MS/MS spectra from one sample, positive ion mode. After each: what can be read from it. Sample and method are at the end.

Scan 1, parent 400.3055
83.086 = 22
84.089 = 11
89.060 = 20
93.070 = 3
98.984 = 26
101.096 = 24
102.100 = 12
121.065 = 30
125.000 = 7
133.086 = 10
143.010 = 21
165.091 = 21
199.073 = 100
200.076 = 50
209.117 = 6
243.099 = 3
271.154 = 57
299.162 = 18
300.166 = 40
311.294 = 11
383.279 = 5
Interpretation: Likely formula C22H38O5 ([M+NH4]+, ion C22H42NO5+). Some main peaks are unassigned, so the spectrum may be mixed. tR 10.5 min.

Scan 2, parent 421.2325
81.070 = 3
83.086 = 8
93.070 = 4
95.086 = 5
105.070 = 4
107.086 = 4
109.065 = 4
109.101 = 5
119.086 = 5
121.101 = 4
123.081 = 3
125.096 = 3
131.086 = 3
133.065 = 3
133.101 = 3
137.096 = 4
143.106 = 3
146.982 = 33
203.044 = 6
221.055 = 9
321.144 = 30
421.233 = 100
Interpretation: Likely Tri(butoxyethyl)phosphate, CCCCOCCOP(=O)(OCCOCCCC)OCCOCCCC (C18H39O7P, [M+Na]+). Estimated probability 0.78. tR 10.5 min.
Assigned peaks: 421.233 C18H39NaO7P+ (precursor) | 321.144 C12H27NaO6P+ | 221.055 C6H15NaO5P+ | 203.044 C6H13NaO4P+ | 146.982 C2H5NaO4P+ | 143.106 C8H15O2+ | 137.096 C9H13O+ | 133.101 C10H13+ | 133.065 C9H9O+ | 131.086 C10H11+ | 125.096 C8H13O+ | 123.081 C8H11O+ | 121.101 C9H13+ | 119.086 C9H11+ | 109.101 C8H13+ | 109.065 C7H9O+ | 107.086 C8H11+ | 105.070 C8H9+ | 95.086 C7H11+ | 93.070 C7H9+ | 83.086 C6H11+ | 81.070 C6H9+
Possible structures for C18H39O7P [M+Na]+ (probability): Tri(butoxyethyl)phosphate, CCCCOCCOP(=O)(OCCOCCCC)OCCOCCCC 0.78 | tris(6-hydroxyhexyl) phosphate, O=P(OCCCCCCO)(OCCCCCCO)OCCCCCCO 0.06 | tris[2-(2-methylpropoxy)ethyl] phosphate, CC(C)COCCOP(=O)(OCCOCC(C)C)OCCOCC(C)C 0.05 | not listed 0.11

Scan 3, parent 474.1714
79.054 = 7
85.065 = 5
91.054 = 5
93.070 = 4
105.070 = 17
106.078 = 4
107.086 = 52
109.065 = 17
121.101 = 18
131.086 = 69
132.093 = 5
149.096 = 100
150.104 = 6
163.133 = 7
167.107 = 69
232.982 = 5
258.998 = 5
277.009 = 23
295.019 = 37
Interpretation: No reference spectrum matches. Formula: undetermined. Small ions: 163.133 C8H19O3+, 149.096 C10H13O+, 131.086 C10H11+, 121.101 C9H13+, 109.065 C7H9O+, 107.086 C8H11+, 105.070 C8H9+, 79.054 C6H7+. tR 10.5 min.

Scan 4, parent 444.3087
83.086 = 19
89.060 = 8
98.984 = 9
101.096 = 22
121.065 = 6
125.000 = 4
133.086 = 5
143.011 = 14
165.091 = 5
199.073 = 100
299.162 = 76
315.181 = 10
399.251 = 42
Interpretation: Likely formula C20H43O7P ([M+NH4]+, ion C20H47NO7P+). Estimated probability 0.83. tR 10.5 min.
Assigned peaks: 399.251 C18H40O7P+ (loss of C2H7N) | 299.162 C12H28O6P+ | 199.073 C6H16O5P+ | 165.091 C10H13O2+ | 143.011 C2H8O5P+ | 133.086 C6H13O3+ | 125.000 C2H6O4P+ | 121.065 C8H9O+ | 101.096 C6H13O+ | 98.984 H4O4P+ | 89.060 C4H9O2+ | 83.086 C6H11+
Possible structures for C20H43O7P [M+NH4]+ (probability): CCCCCCOCCOP(=O)(OCCOCCCC)OCCOCCCC (in silico) 0.10 | not listed 0.90

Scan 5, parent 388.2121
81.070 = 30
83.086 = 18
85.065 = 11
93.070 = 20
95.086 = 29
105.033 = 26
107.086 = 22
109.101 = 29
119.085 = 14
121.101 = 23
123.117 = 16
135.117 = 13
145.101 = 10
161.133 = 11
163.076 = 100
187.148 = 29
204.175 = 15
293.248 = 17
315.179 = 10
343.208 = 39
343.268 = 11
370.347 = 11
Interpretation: Likely formula C22H26O5 ([M+NH4]+, ion C22H30NO5+). Estimated probability 0.85. tR 10.6 min.
Assigned peaks: 204.175 C14H22N+ | 187.148 C14H19+ | 163.076 C10H11O2+ | 161.133 C12H17+ | 145.101 C11H13+ | 135.117 C10H15+ | 123.117 C9H15+ | 121.101 C9H13+ | 119.085 C9H11+ | 109.101 C8H13+ | 107.086 C8H11+ | 105.033 C7H5O+ | 95.086 C7H11+ | 93.070 C7H9+ | 85.065 C5H9O+ | 83.086 C6H11+ | 81.070 C6H9+

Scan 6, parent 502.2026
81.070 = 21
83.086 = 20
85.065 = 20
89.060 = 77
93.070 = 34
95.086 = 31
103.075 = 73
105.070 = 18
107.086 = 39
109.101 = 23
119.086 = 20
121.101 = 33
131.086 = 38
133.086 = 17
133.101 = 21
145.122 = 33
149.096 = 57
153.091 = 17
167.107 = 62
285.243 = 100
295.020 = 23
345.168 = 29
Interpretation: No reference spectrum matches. Ranked ion formulas (unconfirmed): C23H37NO7PS+ (score 0.12, explains 96%). Small ions: 167.107 C10H15O2+, 149.096 C10H13O+, 145.122 C8H17O2+, 133.101 C10H13+, 133.086 C6H13O3+, 131.086 C10H11+, 121.101 C9H13+, 119.086 C9H11+, 109.101 C8H13+, 107.086 C8H11+, 105.070 C8H9+, 103.075 C5H11O2+, 95.086 C7H11+, 93.070 C7H9+, 89.060 C4H9O2+, 85.065 C5H9O+, 83.086 C6H11+, 81.070 C6H9+. Commonly read as 133.086 (polyethylene glycol unit), 89.060 (polyethylene glycol unit), though other structures fit. tR 10.6 min.

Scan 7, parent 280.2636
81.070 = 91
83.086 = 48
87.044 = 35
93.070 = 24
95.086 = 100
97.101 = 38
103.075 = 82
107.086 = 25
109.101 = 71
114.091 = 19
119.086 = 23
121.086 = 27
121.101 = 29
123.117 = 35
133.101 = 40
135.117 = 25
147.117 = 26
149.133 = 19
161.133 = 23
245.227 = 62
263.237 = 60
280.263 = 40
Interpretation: Likely the lipid FA 18:2 amide (C18H33NO, [M+H]+). Estimated probability 0.77. tR 10.6 min.
Assigned peaks: 280.263 C18H34NO+ (precursor) | 263.237 C18H31O+ (loss of NH3) | 245.227 C18H29+ (loss of H2O + NH3) | 149.133 C11H17+ | 147.117 C11H15+ | 135.117 C10H15+ | 133.101 C10H13+ | 123.117 C9H15+ | 121.101 C9H13+ | 119.086 C9H11+ | 114.091 C6H12NO+ | 109.101 C8H13+ | 107.086 C8H11+ | 97.101 C7H13+ | 95.086 C7H11+ | 93.070 C7H9+ | 83.086 C6H11+ | 81.070 C6H9+

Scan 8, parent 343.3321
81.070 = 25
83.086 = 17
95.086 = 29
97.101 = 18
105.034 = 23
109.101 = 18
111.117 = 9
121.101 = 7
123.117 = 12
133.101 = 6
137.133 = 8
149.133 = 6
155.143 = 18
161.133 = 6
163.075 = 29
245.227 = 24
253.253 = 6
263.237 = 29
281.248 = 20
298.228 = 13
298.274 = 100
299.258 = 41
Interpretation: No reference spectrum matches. Formula: undetermined. Neutral losses: C2H7N to 298.274. Small ions: 155.143 C10H19O+, 137.133 C10H17+, 133.101 C10H13+, 123.117 C9H15+, 121.101 C9H13+, 111.117 C8H15+, 109.101 C8H13+, 97.101 C7H13+, 95.086 C7H11+, 83.086 C6H11+, 81.070 C6H9+. tR 10.6 min.

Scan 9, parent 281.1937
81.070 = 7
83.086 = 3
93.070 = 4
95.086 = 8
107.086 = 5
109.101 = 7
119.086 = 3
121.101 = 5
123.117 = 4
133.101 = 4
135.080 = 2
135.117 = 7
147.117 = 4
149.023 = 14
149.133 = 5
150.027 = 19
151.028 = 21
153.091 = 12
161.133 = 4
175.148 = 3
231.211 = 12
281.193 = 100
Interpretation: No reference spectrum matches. Formula: undetermined. Small ions: 161.133 C12H17+, 149.133 C11H17+, 147.117 C11H15+, 135.117 C10H15+, 135.080 C9H11O+, 133.101 C10H13+, 123.117 C9H15+, 121.101 C9H13+, 119.086 C9H11+, 109.101 C8H13+, 107.086 C8H11+, 95.086 C7H11+, 93.070 C7H9+, 83.086 C6H11+, 81.070 C6H9+. tR 10.6 min.

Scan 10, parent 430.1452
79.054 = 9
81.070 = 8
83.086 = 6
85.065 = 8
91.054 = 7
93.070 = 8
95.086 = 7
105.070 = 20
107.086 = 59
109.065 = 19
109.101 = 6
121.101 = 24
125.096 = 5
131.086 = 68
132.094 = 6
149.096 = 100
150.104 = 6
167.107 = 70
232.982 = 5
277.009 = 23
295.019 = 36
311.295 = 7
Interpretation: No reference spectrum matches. Ranked ion formulas (unconfirmed): C26H21FNO4+ (score 0.18, explains 85%); C29H20NO3+ (score 0.15, explains 85%); C17H24N3O10+ (score 0.10, explains 85%). Small ions: 149.096 C10H13O+, 131.086 C10H11+, 121.101 C9H13+, 109.101 C8H13+, 109.065 C7H9O+, 107.086 C8H11+, 105.070 C8H9+, 95.086 C7H11+, 93.070 C7H9+, 91.054 C7H7+, 85.065 C5H9O+, 83.086 C6H11+, 81.070 C6H9+, 79.054 C6H7+. tR 10.6 min.

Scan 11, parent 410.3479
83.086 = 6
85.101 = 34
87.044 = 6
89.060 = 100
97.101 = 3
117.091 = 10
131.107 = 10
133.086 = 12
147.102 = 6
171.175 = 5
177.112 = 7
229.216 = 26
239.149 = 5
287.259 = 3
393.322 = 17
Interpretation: [M+NH4]+ of C21H44O6; a weak lead is 2-[2-[2-[2-(2-undecoxyethoxy)ethoxy]ethoxy]ethoxy]ethanol, CCCCCCCCCCCOCCOCCOCCOCCOCCO or something close to it. Estimated probability 0.51. tR 10.7 min.
Assigned peaks: 393.322 C21H45O6+ (loss of NH3) | 239.149 C10H23O6+ | 171.175 C11H23O+ | 147.102 C7H15O3+ | 131.107 C7H15O2+ | 117.091 C6H13O2+ | 87.044 C4H7O2+ | 85.101 C6H13+ | 83.086 C6H11+

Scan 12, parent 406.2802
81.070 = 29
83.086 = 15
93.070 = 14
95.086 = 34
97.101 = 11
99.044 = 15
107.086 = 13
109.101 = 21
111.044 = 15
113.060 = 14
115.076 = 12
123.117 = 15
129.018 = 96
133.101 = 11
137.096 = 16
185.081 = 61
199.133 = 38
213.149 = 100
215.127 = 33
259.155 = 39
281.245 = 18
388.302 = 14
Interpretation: Ion formula probably C20H40NO7+. Estimated probability 0.81. tR 10.7 min.
Assigned peaks: 259.155 C13H23O5+ | 215.127 C11H19O4+ | 213.149 C12H21O3+ | 199.133 C11H19O3+ | 185.081 C9H13O4+ | 137.096 C9H13O+ | 133.101 C10H13+ | 129.018 C5H5O4+ | 123.117 C9H15+ | 115.076 C6H11O2+ | 113.060 C6H9O2+ | 111.044 C6H7O2+ | 109.101 C8H13+ | 107.086 C8H11+ | 99.044 C5H7O2+ | 97.101 C7H13+ | 95.086 C7H11+ | 93.070 C7H9+ | 83.086 C6H11+ | 81.070 C6H9+

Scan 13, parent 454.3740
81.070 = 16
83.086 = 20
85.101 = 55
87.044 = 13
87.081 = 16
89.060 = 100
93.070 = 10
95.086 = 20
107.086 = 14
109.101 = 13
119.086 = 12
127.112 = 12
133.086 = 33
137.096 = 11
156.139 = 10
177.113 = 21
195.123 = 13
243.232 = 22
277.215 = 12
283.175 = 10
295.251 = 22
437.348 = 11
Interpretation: Likely formula C23H48O7 ([M+NH4]+, ion C23H52NO7+). A better scan would help confirm this. Estimated probability 0.91. tR 10.7 min.
Assigned peaks: 437.348 C23H49O7+ (loss of NH3) | 283.175 C12H27O7+ | 243.232 C15H31O2+ | 195.123 C8H19O5+ | 177.113 C8H17O4+ | 156.139 C9H18NO+ | 137.096 C9H13O+ | 133.086 C6H13O3+ | 127.112 C8H15O+ | 119.086 C9H11+ | 109.101 C8H13+ | 107.086 C8H11+ | 95.086 C7H11+ | 93.070 C7H9+ | 89.060 C4H9O2+ | 87.081 C5H11O+ | 87.044 C4H7O2+ | 85.101 C6H13+ | 83.086 C6H11+ | 81.070 C6H9+
Possible structures for C23H48O7 [M+NH4]+ (probability): CCCCCCCCCCCOCCOCCOCCOCCOCCOCCO 0.18 | not listed 0.82

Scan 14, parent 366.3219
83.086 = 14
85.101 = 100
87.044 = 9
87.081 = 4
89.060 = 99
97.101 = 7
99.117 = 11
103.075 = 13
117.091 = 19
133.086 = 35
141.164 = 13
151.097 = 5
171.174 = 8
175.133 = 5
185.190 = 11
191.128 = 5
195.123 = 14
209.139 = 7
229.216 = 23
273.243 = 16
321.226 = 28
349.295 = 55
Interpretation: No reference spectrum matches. Formula: undetermined. Neutral losses: NH3 to 349.295. Small ions: 151.097 C6H15O4+, 141.164 C10H21+, 133.086 C6H13O3+, 117.091 C6H13O2+, 103.075 C5H11O2+, 99.117 C7H15+, 97.101 C7H13+, 89.060 C4H9O2+, 87.044 C4H7O2+, 85.101 C6H13+, 83.086 C6H11+. Commonly read as 133.086 (polyethylene glycol unit), 89.060 (polyethylene glycol unit), though other structures fit. tR 10.7 min.

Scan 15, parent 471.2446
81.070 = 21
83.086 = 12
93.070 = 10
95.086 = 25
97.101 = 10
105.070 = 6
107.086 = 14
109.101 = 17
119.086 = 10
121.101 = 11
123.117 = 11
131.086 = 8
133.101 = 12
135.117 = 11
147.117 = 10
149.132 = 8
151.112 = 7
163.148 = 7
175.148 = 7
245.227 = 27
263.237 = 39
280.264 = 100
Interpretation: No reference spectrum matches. Ranked ion formulas (unconfirmed): C21H35N4O8+ (score 0.13, explains 100%). Small ions: 163.148 C12H19+, 151.112 C10H15O+, 149.132 C11H17+, 147.117 C11H15+, 135.117 C10H15+, 133.101 C10H13+, 131.086 C10H11+, 123.117 C9H15+, 121.101 C9H13+, 119.086 C9H11+, 109.101 C8H13+, 107.086 C8H11+, 105.070 C8H9+, 97.101 C7H13+, 95.086 C7H11+, 93.070 C7H9+, 83.086 C6H11+, 81.070 C6H9+. tR 10.7 min.

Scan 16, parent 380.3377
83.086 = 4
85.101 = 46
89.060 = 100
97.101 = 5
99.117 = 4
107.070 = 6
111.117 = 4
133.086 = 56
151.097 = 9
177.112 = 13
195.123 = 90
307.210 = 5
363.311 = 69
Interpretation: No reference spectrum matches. Formula: undetermined. Neutral losses: NH3 to 363.311. Small ions: 151.097 C6H15O4+, 133.086 C6H13O3+, 107.070 C4H11O3+, 89.060 C4H9O2+, 85.101 C6H13+. Commonly read as 133.086 (polyethylene glycol unit), 89.060 (polyethylene glycol unit), though other structures fit. tR 10.7 min.

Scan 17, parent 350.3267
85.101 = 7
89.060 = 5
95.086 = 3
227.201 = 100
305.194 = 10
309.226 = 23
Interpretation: Ion formula C19H44NO4+; adduct and structure open. A better scan would help confirm this. Some main peaks are unassigned, so the spectrum may be mixed. tR 10.7 min.

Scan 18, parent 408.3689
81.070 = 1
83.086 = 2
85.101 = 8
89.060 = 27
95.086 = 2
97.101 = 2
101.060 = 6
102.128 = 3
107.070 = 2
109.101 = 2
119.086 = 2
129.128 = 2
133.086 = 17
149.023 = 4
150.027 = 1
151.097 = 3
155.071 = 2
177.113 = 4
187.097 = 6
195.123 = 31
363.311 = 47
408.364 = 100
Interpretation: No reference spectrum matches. Formula: undetermined. Neutral losses: C2H7N to 363.311. Small ions: 151.097 C6H15O4+, 133.086 C6H13O3+, 102.128 C6H16N+, 101.060 C5H9O2+, 89.060 C4H9O2+, 85.101 C6H13+. Commonly read as 133.086 (polyethylene glycol unit), 89.060 (polyethylene glycol unit), though other structures fit. tR 10.8 min.

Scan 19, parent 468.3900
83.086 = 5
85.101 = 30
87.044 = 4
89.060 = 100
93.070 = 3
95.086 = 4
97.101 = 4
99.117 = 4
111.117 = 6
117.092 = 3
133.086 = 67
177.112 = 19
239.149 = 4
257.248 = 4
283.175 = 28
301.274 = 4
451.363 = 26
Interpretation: Likely formula C24H50O7 ([M+NH4]+, ion C24H54NO7+). Estimated probability 0.81. tR 10.8 min.
Assigned peaks: 451.363 C24H51O7+ (loss of NH3) | 283.175 C12H27O7+ | 239.149 C10H23O6+ | 111.117 C8H15+ | 99.117 C7H15+ | 97.101 C7H13+ | 85.101 C6H13+ | 83.086 C6H11+
Possible structures for C24H50O7 [M+NH4]+ (probability): Hexaethylene glycol monododecyl ether, CCCCCCCCCCCCOCCOCCOCCOCCOCCOCCO 0.38 | CCCCCCCCCCC(C)OCCOCCOCCOCCOCCOCCO (in silico) 0.05 | not listed 0.57

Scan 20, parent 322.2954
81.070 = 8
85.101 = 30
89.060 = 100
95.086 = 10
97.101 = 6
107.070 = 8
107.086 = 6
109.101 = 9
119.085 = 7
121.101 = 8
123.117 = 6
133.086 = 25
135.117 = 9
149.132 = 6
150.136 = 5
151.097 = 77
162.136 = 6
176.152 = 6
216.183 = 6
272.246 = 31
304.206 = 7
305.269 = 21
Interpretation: [M+NH4]+ of C17H36O4; a weak lead is 2-[2-(2-undecoxyethoxy)ethoxy]ethanol, CCCCCCCCCCCOCCOCCOCCO or something close to it. Estimated probability 0.52. tR 10.8 min.
Assigned peaks: 305.269 C17H37O4+ (loss of NH3) | 151.097 C6H15O4+ | 149.132 C11H17+ | 135.117 C10H15+ | 123.117 C9H15+ | 121.101 C9H13+ | 119.085 C9H11+ | 109.101 C8H13+ | 107.086 C8H11+ | 107.070 C4H11O3+ | 97.101 C7H13+ | 95.086 C7H11+ | 85.101 C6H13+ | 81.070 C6H9+
Possible structures for C17H36O4 [M+NH4]+ (probability): 2-[2-(2-undecoxyethoxy)ethoxy]ethanol, CCCCCCCCCCCOCCOCCOCCO 0.23 | not listed 0.77

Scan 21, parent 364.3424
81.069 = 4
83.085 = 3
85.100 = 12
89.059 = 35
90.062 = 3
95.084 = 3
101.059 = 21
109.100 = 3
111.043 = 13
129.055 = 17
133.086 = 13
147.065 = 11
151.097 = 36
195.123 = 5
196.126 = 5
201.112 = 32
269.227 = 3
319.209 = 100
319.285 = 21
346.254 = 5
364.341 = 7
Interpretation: Ion formula probably C20H46NO4+. A better scan would help confirm this. tR 10.8 min.

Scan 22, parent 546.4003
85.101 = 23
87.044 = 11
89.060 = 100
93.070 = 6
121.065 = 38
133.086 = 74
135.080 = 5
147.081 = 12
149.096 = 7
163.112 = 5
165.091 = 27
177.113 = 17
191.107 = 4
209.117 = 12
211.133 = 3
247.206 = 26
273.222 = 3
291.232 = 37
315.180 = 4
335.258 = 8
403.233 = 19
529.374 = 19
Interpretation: [M+NH4]+ of C29H52O8; a weak lead is CCCCCCCCCc1ccc(OCCOCCOCCOCCOCCOCCOCCO)cc1 or something close to it. Estimated probability 0.52. tR 10.8 min.
Assigned peaks: 529.374 C29H53O8+ (loss of NH3) | 403.233 C20H35O8+ | 291.232 C19H31O2+ | 247.206 C17H27O+ | 209.117 C12H17O3+ | 191.107 C12H15O2+ | 165.091 C10H13O2+ | 163.112 C11H15O+ | 149.096 C10H13O+ | 147.081 C10H11O+ | 135.080 C9H11O+ | 121.065 C8H9O+ | 93.070 C7H9+ | 87.044 C4H7O2+ | 85.101 C6H13+
Possible structures for C29H52O8 [M+NH4]+ (probability): CCCCCCCCCc1ccc(OCCOCCOCCOCCOCCOCCOCCO)cc1 0.22 | CCCCCCC(C)(C)c1ccc(OCCOCCOCCOCCOCCOCCOCCO)cc1 0.18 | not listed 0.60

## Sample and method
Source given for the study: environmental samples
Acquired on: Q Exactive
Study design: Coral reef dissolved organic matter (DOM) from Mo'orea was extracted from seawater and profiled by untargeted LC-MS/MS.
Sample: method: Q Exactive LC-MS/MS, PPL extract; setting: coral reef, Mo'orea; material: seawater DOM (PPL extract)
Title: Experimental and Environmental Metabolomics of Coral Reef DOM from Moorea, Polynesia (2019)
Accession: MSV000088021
